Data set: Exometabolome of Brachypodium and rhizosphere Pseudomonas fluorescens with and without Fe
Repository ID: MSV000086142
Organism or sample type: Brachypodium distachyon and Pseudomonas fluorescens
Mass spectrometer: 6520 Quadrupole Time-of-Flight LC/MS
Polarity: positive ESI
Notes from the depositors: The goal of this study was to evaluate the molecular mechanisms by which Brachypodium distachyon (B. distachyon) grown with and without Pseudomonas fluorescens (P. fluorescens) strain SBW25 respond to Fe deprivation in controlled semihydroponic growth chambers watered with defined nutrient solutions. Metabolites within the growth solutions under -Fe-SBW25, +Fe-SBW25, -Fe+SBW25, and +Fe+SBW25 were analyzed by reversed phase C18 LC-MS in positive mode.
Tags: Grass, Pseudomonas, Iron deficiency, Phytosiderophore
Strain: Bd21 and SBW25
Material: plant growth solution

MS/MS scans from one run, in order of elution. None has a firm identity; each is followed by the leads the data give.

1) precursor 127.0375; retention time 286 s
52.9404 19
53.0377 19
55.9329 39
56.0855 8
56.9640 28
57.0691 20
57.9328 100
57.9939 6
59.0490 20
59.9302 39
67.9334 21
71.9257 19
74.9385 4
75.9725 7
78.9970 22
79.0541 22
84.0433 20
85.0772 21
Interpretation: Tentative composition C6H7O3+. A better scan would help confirm this. Some main peaks are unassigned, so the spectrum may be mixed.

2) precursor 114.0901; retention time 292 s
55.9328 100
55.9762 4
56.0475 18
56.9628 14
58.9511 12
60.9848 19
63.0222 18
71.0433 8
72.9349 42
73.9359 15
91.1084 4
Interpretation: Reads as inorganic or metal-containing ion.

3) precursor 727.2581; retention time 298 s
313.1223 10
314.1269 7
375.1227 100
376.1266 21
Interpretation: Ion C28H48NaO20+, likely [2M+Na]+ of C14H24O10; structure open. This ion alone may not settle the call.
Peak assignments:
313.1223: C13H22NaO7+
375.1227: C14H24NaO10+
